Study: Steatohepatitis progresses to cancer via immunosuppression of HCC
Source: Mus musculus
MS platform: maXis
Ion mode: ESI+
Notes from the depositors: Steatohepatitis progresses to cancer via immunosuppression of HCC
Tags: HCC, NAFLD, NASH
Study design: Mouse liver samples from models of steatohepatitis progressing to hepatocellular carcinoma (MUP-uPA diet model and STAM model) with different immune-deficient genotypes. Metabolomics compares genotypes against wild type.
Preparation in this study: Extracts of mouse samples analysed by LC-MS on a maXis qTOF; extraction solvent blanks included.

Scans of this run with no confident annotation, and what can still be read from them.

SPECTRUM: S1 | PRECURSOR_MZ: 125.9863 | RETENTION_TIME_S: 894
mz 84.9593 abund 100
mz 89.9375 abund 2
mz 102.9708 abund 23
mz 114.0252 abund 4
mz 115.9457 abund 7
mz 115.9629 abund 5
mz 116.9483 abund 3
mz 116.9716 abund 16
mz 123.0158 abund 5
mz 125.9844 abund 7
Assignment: Reads as calcium adduct ion (CaC3H4NO2+). Confidence 0.65.

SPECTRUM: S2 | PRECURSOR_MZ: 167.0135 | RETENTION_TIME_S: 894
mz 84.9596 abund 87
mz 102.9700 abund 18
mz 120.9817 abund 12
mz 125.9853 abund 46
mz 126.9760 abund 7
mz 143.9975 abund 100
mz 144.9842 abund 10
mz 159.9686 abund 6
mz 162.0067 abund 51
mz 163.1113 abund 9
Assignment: Likely inorganic or metal-containing ion. Confidence 0.80.

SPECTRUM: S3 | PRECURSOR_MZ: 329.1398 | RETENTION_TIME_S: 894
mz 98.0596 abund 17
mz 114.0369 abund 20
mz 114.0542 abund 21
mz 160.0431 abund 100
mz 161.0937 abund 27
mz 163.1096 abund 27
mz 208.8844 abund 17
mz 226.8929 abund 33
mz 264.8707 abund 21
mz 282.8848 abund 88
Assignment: Not annotated.

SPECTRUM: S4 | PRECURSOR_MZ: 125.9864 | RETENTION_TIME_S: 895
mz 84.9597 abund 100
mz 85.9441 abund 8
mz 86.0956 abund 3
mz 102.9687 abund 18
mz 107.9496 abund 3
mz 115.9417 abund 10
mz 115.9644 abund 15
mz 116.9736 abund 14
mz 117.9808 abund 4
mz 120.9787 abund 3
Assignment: Likely inorganic or metal-containing ion. Confidence 0.80.

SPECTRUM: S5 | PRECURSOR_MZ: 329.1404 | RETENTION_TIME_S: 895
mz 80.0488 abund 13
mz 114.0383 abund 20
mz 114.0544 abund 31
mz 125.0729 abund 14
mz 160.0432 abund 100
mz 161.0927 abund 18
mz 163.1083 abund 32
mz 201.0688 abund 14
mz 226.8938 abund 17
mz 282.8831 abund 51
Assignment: Small ions: 114.0544 C5H8NO2+.

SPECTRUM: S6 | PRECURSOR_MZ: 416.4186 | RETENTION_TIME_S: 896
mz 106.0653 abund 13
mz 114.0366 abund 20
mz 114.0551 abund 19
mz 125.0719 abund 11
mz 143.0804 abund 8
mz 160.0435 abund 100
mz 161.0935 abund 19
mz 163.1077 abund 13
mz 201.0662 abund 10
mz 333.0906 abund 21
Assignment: Small ions: 163.1077 C6H15N2O3+, 125.0719 C6H9N2O+, 114.0551 C5H8NO2+, 106.0653 C7H8N+.

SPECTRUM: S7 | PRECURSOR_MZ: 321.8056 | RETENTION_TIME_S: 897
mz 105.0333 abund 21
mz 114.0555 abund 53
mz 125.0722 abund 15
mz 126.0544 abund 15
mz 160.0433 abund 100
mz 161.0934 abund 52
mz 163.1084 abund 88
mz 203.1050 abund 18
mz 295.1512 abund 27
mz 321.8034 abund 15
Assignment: Small ions: 114.0555 C5H8NO2+.

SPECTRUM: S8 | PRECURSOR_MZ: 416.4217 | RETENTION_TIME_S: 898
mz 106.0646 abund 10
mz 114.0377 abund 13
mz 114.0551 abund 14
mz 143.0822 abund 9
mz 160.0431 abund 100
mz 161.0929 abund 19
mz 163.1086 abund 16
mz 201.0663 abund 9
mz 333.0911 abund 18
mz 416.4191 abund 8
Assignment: Small ions: 114.0551 C5H8NO2+, 106.0646 C7H8N+.

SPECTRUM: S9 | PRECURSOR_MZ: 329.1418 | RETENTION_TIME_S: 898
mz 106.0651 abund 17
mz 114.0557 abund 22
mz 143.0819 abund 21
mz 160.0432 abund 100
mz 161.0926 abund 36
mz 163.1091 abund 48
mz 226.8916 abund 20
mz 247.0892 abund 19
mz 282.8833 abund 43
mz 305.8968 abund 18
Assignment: Small ions: 114.0557 C5H8NO2+, 106.0651 C7H8N+.

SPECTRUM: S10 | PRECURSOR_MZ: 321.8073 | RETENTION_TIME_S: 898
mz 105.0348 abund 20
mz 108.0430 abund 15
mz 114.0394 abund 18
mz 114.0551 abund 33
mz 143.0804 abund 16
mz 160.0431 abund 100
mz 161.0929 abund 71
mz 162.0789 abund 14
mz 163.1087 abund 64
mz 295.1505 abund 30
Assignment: Small ions: 114.0551 C5H8NO2+.

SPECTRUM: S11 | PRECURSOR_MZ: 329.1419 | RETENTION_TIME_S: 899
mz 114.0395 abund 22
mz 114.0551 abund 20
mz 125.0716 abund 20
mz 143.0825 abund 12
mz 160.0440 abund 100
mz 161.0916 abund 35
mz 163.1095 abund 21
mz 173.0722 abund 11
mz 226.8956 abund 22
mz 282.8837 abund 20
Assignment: Small ions: 161.0916 C6H13N2O3+, 125.0716 C6H9N2O+, 114.0551 C5H8NO2+.

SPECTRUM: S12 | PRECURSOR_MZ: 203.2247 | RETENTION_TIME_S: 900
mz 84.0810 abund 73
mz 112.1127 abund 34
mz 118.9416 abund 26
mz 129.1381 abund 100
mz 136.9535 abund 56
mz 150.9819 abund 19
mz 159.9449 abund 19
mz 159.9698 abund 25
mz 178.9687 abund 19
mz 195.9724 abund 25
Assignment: No confident match or formula.

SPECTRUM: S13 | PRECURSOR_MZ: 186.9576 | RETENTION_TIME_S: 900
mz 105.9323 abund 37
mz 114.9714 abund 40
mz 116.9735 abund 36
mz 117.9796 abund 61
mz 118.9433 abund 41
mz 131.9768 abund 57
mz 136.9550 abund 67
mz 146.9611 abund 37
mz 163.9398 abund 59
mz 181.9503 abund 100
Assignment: Likely inorganic or metal-containing ion. Confidence 0.80.

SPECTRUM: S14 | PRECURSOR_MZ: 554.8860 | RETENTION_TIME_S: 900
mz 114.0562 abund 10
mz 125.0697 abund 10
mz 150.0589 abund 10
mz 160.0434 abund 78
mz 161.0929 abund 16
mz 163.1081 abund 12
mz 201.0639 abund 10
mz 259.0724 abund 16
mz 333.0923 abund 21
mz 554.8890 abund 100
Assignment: No annotation.

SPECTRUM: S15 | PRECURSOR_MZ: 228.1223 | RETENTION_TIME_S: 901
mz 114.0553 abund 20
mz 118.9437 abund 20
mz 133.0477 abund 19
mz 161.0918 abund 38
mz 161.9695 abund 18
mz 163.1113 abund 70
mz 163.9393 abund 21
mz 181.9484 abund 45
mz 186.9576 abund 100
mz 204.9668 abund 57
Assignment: Small ions: 161.0918 C6H13N2O3+, 114.0553 C5H8NO2+.
